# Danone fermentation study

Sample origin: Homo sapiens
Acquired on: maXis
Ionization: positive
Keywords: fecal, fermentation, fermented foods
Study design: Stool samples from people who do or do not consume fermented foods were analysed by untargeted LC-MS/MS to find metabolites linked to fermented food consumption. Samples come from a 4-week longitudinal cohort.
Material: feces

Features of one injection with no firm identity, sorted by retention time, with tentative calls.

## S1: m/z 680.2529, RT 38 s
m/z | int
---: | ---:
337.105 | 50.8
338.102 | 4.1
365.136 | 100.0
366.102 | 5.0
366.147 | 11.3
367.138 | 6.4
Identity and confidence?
Formula candidates: C25H47NO18P+ (72% of fragment height). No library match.

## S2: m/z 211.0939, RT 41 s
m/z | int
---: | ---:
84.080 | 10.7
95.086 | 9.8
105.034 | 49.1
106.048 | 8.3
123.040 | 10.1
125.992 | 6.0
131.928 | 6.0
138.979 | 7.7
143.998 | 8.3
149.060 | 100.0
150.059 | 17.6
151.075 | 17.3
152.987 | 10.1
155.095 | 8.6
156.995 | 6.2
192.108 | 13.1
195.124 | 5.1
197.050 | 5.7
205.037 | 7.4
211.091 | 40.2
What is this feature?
Fragments with one fitting formula: 95.086 C7H11+. No confident formula. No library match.

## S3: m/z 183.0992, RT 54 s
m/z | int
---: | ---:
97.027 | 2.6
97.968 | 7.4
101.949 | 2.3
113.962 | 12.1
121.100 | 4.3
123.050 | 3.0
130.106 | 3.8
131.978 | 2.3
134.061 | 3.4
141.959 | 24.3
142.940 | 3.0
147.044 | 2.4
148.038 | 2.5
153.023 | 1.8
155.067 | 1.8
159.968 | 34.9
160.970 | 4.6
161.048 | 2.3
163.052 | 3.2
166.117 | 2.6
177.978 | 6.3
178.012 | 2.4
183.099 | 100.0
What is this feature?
Likely inorganic or metal-containing ion.

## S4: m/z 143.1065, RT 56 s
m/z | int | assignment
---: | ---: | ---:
81.070 | 2.9 | C6H9+ loss of C2H6O2
83.048 | 3.0 | 
85.065 | 14.1 | C5H9O+ loss of C3H6O
86.068 | 2.5 | 
97.102 | 9.6 | 
107.085 | 34.4 | C8H11+ loss of 2 H2O
125.095 | 55.8 | C8H13O+ loss of H2O
131.975 | 2.4 | 
143.106 | 100.0 | C8H15O2+ (precursor)
What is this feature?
C8H15O2+; most likely C8H14O2 as [M+H]+. No structure assigned.

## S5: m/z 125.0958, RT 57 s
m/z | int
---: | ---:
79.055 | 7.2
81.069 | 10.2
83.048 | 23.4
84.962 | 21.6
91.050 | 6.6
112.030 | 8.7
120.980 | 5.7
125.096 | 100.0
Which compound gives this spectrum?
Ion formula probably C8H13O+.

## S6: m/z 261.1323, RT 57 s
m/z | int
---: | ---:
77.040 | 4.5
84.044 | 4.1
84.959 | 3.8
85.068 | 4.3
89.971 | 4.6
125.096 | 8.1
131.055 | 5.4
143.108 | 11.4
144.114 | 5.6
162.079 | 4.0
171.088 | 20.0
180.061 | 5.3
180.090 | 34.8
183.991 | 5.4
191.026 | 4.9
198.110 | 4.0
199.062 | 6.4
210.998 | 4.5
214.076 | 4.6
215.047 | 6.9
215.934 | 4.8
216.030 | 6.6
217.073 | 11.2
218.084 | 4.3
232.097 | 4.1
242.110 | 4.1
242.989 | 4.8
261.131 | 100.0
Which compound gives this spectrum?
Ion formula probably C10H22NaO6+. This ion alone may not settle the call.

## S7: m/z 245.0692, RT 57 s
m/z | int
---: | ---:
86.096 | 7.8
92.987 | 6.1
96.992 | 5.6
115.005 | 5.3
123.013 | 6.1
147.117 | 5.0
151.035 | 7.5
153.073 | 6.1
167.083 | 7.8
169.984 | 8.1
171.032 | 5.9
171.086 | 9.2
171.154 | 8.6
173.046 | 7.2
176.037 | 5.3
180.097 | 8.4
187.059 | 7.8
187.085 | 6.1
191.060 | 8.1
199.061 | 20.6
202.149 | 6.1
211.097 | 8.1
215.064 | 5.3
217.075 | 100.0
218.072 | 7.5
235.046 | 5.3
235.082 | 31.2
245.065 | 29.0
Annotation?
Likely metal adduct ion. A better scan would help confirm this.

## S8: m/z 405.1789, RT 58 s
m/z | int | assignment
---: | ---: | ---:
77.038 | 6.5 | C6H5+
128.071 | 6.0 | C6H10NO2+
163.075 | 10.2 | C10H11O2+
165.964 | 6.5 | 
181.051 | 12.9 | C12H7NO+•
187.066 | 7.2 | 
193.012 | 7.2 | 
196.921 | 6.2 | 
199.065 | 46.0 | 
200.072 | 8.7 | 
217.075 | 80.6 | C15H9N2+
219.081 | 7.0 | 
227.053 | 6.0 | 
235.085 | 10.4 | C15H11N2O+
245.071 | 69.9 | C16H9N2O+
246.072 | 8.7 | 
247.016 | 6.7 | 
263.083 | 100.0 | 
264.004 | 8.2 | 
264.081 | 6.7 | 
268.082 | 6.5 | 
270.147 | 6.2 | C17H20NO2+
271.044 | 5.7 | 
309.016 | 7.0 | 
328.111 | 6.2 | 
346.951 | 6.2 | 
359.171 | 23.6 | 
403.236 | 5.7 | 
Annotation?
Ion formula probably C24H25N2O4+. A better scan would help confirm this.

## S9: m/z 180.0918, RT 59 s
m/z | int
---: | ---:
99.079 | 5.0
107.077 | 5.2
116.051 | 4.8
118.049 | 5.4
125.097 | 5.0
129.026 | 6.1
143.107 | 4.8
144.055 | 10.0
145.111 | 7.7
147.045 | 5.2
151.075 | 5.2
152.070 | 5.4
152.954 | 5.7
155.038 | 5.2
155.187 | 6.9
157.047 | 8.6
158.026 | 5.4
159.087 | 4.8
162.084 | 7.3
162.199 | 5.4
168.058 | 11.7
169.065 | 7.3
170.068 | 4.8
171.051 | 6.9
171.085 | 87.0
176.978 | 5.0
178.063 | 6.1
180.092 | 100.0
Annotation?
No confident formula. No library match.

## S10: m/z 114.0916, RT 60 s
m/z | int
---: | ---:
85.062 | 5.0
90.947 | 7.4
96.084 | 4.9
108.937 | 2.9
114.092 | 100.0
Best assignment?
Ion formula probably C6H12NO+.

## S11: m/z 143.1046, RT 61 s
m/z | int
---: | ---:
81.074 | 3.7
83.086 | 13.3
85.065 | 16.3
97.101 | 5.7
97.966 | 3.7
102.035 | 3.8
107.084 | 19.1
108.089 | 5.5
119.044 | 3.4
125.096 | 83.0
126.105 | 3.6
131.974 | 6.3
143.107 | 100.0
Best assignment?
Neutral losses: 2 H2O to 107.084. Fragments with one fitting formula: 97.101 C7H13+, 85.065 C5H9O+. No confident formula. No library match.

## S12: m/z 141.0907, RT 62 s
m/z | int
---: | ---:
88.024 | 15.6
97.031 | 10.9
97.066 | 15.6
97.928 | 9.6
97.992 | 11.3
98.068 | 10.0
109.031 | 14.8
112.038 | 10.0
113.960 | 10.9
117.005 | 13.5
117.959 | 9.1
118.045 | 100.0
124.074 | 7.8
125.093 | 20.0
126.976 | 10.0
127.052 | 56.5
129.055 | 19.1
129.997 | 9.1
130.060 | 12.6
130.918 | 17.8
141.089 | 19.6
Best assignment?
Composition C8H13O2+; not identified further. A better scan would help confirm this. Some main peaks are unassigned, so the spectrum may be mixed.

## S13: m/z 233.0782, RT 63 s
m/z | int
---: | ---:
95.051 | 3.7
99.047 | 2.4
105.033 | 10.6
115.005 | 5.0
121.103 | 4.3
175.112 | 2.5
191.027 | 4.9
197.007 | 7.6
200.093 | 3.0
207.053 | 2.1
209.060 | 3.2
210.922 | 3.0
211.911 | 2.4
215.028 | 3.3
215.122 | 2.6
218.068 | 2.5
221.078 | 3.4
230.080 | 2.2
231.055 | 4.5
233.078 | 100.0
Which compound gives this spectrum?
Ion formula probably C11H14NaO4+. A better scan would help confirm this.

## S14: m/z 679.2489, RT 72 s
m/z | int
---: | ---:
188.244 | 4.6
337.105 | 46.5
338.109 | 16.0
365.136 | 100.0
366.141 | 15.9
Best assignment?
Ion formula probably C35H35N8O5S+. A better scan would help confirm this.
Chance of each structure for C35H34N8O5S [M+H]+: 9% [C-]#[N+]C(=Cc1cc2c(s1)-c1ccc(N(C)CCOC(=O)NCc3ccc(COc4nc(N)nc5nc[nH]c45)cc3)cc1C2(C)C)C(=O)OC | 4% COC(=O)C(C#N)=Cc1cc2c(s1)-c1ccc(N(C)CCOC(=O)NCc3ccc(COc4nc(N)nc5nc[nH]c45)cc3)cc1C2(C)C | 87% none of these

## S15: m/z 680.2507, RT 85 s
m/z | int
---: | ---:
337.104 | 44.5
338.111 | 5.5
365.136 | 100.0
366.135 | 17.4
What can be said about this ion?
Formula candidates: C30H43NNaO15+ (69% of fragment height). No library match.

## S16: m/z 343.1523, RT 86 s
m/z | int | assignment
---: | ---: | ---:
105.033 | 13.5 | C7H5O+
106.039 | 5.8 | 
135.047 | 5.3 | 
163.076 | 100.0 | C10H11O2+
164.080 | 12.6 | 
Which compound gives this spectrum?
[M+H]+ of C20H22O5; best candidate, uncertain: Di(propylene glycol) dibenzoate, CC(COCC(C)OC(=O)c1ccccc1)OC(=O)c1ccccc1. A better scan would help confirm this.
Chance of each structure for C20H22O5 [M+H]+: 65% Di(propylene glycol) dibenzoate, CC(COCC(C)OC(=O)c1ccccc1)OC(=O)c1ccccc1 | 5% 2-(2-benzoyloxypropoxy)propyl benzoate, CC(COC(=O)c1ccccc1)OCC(C)OC(=O)c1ccccc1 | 30% none of these

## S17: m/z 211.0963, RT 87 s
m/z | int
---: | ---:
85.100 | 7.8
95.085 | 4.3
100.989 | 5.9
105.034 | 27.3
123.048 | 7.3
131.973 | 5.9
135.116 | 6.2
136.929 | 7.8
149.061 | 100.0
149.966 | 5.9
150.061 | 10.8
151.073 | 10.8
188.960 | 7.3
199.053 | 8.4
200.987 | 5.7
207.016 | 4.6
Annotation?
Composition C11H15O4+; not identified further. A better scan would help confirm this.

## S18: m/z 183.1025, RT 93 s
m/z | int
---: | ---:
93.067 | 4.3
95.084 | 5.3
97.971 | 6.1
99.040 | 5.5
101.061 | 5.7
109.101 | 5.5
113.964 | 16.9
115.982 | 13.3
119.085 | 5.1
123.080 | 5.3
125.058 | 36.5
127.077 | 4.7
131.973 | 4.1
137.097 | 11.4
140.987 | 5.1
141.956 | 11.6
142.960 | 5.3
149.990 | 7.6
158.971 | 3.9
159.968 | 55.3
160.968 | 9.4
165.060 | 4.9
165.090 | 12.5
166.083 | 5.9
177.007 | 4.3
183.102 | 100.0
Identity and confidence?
Composition C10H15O3+; not identified further. A better scan would help confirm this. Some main peaks are unassigned, so the spectrum may be mixed.

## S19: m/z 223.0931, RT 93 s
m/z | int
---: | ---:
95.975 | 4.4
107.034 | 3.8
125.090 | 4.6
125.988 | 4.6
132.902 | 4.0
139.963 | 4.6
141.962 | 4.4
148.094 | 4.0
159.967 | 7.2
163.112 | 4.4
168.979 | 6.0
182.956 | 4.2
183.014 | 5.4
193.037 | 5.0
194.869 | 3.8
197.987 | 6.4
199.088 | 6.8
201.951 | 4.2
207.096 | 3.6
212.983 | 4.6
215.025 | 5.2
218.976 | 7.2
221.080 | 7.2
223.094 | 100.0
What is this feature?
Ion formula probably C10H16NaO4+. A better scan would help confirm this.
